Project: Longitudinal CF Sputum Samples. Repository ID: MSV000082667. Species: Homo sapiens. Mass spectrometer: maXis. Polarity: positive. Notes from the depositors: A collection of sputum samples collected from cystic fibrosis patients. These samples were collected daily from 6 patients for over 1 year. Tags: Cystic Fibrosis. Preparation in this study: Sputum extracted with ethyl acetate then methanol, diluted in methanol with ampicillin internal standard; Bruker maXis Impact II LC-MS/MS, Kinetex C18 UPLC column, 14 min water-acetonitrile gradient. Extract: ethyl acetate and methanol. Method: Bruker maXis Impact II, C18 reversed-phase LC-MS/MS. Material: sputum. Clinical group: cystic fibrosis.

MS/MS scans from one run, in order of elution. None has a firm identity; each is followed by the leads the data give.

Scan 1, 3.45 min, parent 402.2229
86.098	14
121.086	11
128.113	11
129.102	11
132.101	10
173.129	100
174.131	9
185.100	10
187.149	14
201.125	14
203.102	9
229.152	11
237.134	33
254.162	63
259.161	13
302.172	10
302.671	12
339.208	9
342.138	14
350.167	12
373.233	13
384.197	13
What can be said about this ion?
Tentative composition C18H32N3O7+. A better scan would help confirm this. Confidence 0.78.
Annotated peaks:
302.172: C13H24N3O5+
254.162: C10H24NO6+
237.134: C10H21O6+
203.102: C8H15N2O4+
201.125: C9H17N2O3+
187.149: C14H19+
173.129: C8H17N2O2+
132.101: C6H14NO2+
129.102: C6H13N2O+
121.086: C5H13O3+
86.098: C5H12N+

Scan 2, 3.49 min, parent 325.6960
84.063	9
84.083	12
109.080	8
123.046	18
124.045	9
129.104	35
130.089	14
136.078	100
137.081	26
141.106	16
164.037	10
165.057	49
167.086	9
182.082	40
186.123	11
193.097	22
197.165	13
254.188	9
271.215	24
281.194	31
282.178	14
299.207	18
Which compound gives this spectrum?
Small ions: 84.083 C5H10N+. No confident formula. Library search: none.

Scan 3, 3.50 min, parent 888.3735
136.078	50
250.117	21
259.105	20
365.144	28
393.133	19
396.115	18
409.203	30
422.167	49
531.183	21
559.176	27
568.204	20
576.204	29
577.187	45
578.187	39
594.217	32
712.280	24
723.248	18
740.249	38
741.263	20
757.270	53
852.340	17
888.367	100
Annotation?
Likely formula C39H53N9O15 ([M+H]+, ion C39H54N9O15+). A better scan would help confirm this. Confidence 0.73.
Annotated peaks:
888.367: C39H54N9O15+ precursor
757.270: C34H41N6O14+
Chance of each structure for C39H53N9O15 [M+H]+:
CC(C)CC(NC(=O)C(Cc1ccc(O)cc1)NC(=O)C(CC(N)=O)NC(=O)C(N)CO)C(=O)NC(Cc1ccc(O)cc1)C(=O)NC(CC(=O)O)C(=O)NC(CC(N)=O)C(=O)O (in silico), p=0.10
something else, p=0.90
